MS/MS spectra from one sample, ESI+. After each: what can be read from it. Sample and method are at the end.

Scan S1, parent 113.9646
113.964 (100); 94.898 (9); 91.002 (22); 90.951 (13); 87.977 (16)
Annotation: Reads as inorganic or metal-containing ion. It comes off at 7.3 min.

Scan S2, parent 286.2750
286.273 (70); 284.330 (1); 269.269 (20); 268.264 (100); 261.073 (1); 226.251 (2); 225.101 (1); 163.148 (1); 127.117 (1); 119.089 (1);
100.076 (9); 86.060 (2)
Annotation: Ranked ion formulas (unconfirmed): C17H36NO2+, score 0.76. If right, neutral C17H35NO2, [M+H]+. Assuming C17H36NO2+: fragment formulas: 268.264 C17H34NO+, 100.076 C5H10NO+. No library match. It comes off at 7.3 min.

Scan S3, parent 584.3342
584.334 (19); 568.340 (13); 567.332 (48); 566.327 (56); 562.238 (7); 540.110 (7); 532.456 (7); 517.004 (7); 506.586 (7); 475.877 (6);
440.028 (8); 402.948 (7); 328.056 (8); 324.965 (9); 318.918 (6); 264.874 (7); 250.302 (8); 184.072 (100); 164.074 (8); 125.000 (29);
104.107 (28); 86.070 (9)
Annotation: Best ion formula, uncertain: C30H51NO8P+. It comes off at 7.0 min.

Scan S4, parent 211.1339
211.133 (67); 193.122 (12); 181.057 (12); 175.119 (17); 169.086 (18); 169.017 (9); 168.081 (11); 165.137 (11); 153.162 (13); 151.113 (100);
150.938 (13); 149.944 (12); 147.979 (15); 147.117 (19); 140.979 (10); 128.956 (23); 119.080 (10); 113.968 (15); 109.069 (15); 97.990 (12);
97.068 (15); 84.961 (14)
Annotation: Losses from the precursor: C2H4O2 to 151.113. Low-mass fragments fit 147.117 C11H15+. Formula: undetermined. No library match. It comes off at 7.2 min.

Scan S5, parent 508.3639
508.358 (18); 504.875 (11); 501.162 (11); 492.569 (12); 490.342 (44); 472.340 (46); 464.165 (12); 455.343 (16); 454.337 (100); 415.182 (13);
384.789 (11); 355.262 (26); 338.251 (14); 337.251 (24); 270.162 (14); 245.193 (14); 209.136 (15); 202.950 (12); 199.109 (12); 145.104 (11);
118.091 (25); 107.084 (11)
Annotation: Best ion formula, uncertain: C29H50NO6+. Some main peaks are unassigned, so the spectrum may be mixed. It comes off at 6.8 min.

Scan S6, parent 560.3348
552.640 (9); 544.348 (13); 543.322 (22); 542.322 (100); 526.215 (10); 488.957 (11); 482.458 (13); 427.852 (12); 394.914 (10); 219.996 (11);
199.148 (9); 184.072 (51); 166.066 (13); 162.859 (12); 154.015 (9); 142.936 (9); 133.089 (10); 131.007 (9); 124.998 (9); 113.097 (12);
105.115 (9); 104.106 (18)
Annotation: Low-mass fragments fit 154.015 C6H4NO4+, 113.097 C7H13O+, 105.115 C3H13N4+. Formula: undetermined. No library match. It comes off at 7.1 min.

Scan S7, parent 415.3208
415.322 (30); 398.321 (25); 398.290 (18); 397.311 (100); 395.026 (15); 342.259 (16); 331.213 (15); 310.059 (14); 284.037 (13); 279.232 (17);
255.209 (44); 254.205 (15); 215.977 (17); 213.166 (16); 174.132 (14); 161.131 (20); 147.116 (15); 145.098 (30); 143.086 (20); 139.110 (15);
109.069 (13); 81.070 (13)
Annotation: Ion C27H43O3+, likely [M+H]+ of C27H42O3; structure open. It comes off at 6.9 min.

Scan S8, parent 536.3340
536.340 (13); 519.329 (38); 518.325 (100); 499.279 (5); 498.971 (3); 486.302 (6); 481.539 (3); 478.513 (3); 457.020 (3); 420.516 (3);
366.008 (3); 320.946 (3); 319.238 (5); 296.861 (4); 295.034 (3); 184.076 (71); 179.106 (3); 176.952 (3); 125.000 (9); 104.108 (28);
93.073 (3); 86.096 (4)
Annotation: Ion C26H51NO8P+, likely [M+H]+ of C26H50NO8P; structure open. Likely class: Glycerophospholipids. It comes off at 6.8 min.
Assigned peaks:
  104.108: C5H14NO+
  125.000: C2H6O4P+
  184.076: C12H10NO+
  486.302: C25H45NO6P+ loss of CH6O2
  518.325: C26H49NO7P+ loss of H2O
  536.340: C26H51NO8P+ precursor

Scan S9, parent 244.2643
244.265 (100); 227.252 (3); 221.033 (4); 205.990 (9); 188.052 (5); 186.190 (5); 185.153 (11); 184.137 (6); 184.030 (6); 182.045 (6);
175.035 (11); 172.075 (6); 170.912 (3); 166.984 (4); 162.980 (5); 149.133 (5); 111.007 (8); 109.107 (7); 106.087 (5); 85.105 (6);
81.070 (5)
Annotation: Best ion formula, uncertain: C15H34NO+. A better scan would help confirm this. It comes off at 7.2 min.

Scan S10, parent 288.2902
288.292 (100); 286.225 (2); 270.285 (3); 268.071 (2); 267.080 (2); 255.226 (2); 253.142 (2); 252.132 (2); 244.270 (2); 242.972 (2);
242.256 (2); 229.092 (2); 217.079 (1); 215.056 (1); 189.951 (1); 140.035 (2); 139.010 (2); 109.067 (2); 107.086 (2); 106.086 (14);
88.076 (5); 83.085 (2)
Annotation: Best ion formula, uncertain: C17H38NO2+. It comes off at 7.0 min.

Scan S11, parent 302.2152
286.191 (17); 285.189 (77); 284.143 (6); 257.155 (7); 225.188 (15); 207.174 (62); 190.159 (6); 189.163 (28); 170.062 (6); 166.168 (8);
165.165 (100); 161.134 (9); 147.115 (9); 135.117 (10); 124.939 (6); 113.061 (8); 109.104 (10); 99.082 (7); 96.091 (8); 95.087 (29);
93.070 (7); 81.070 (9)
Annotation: Losses from the precursor: NH3 to 285.189. Low-mass fragments fit 165.165 C12H21+, 81.070 C6H9+. Formula: undetermined. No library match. It comes off at 6.9 min.

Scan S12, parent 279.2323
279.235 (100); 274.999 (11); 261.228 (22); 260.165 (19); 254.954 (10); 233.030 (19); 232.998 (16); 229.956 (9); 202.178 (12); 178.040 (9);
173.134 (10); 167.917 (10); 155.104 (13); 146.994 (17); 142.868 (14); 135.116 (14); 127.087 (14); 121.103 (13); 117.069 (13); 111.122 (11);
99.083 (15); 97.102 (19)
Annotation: Best ion formula, uncertain: C18H31O2+. It comes off at 6.9 min.

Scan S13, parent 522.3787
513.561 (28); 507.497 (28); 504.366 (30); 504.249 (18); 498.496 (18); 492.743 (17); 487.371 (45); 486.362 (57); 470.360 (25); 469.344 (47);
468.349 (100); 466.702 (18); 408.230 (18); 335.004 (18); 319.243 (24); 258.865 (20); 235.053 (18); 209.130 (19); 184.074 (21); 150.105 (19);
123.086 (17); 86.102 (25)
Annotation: Ion formula C30H52NO6+; adduct and structure open. Some main peaks are unassigned, so the spectrum may be mixed. It comes off at 7.1 min.

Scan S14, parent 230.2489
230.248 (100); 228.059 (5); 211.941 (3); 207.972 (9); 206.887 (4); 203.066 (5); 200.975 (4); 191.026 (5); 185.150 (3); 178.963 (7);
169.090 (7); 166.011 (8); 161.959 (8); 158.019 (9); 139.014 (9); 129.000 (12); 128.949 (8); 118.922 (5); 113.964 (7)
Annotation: Best ion formula, uncertain: C14H32NO+. A better scan would help confirm this. It comes off at 6.8 min.

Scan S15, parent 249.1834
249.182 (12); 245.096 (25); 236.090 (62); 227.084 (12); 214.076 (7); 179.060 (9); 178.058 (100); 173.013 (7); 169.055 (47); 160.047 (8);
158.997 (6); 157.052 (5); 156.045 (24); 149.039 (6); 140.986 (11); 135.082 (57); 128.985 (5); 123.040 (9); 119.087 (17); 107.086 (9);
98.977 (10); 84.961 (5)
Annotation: Low-mass fragments fit 107.086 C8H11+. Formula: undetermined. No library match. It comes off at 7.4 min.

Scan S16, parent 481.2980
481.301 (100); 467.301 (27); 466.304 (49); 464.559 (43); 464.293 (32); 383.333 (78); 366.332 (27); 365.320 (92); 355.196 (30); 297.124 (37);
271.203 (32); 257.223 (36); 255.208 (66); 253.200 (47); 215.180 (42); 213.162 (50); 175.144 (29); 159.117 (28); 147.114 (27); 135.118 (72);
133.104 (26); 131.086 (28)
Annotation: Low-mass fragments fit 159.117 C12H15+, 135.118 C10H15+, 131.086 C10H11+. Formula: undetermined. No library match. It comes off at 7.1 min.

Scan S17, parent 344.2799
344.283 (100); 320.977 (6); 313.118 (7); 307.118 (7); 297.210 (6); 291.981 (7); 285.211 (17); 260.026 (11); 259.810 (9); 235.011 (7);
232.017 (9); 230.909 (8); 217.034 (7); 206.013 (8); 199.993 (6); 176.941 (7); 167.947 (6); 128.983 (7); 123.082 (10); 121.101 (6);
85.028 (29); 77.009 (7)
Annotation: Best ion formula, uncertain: C19H38NO4+. It comes off at 7.2 min.

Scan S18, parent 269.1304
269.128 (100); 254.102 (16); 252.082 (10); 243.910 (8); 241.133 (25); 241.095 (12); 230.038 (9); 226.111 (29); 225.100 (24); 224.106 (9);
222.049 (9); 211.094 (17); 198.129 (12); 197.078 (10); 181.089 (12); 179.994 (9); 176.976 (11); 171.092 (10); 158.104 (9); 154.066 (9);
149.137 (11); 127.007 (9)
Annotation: Low-mass fragments fit 171.092 C11H11N2+. Formula: undetermined. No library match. It comes off at 6.8 min.

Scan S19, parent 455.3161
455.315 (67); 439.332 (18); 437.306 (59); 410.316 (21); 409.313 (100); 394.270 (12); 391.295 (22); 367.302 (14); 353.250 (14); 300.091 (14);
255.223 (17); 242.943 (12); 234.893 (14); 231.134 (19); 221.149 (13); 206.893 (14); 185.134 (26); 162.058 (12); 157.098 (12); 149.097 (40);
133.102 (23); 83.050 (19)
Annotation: Losses from the precursor: CH2O2 to 409.313. Low-mass fragments fit 157.098 C7H13N2O2+, 149.097 C10H13O+, 133.102 C10H13+, 83.050 C5H7O+. Formula: undetermined. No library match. It comes off at 7.3 min.

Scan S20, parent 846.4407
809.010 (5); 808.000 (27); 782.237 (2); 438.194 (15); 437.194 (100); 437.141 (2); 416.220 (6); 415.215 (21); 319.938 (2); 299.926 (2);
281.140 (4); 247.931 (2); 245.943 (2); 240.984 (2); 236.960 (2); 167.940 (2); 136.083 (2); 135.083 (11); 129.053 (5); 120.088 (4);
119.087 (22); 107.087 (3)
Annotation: Best ion formula, uncertain: C48H64NO12+. This ion alone may not settle the call. It comes off at 7.2 min.
Assigned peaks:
  119.087: C9H11+
  281.140: C15H21O5+
  415.215: C24H31O6+
  437.194: C33H25O+
  438.194: C25H28NO6+

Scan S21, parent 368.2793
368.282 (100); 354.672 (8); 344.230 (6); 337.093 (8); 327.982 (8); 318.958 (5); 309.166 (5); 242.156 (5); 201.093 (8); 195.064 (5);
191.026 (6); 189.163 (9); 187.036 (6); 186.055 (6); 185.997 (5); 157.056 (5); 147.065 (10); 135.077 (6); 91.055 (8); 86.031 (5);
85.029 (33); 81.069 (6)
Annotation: Best ion formula, uncertain: C21H38NO4+. It comes off at 7.1 min.

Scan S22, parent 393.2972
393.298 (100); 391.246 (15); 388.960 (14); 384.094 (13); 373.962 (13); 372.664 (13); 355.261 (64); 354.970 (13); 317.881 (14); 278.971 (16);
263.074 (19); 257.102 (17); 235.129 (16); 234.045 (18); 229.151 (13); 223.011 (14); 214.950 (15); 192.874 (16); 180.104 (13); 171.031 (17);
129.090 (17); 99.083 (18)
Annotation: Ion formula C22H42NaO4+; adduct and structure open. This ion alone may not settle the call. Some main peaks are unassigned, so the spectrum may be mixed. It comes off at 6.8 min.

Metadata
Sample origin: Mus musculus
Acquired on: maXis 4G
Dose: undiluted
Extract: methanol
Setting: specific-pathogen-free
Material: portal vein blood plasma
Study: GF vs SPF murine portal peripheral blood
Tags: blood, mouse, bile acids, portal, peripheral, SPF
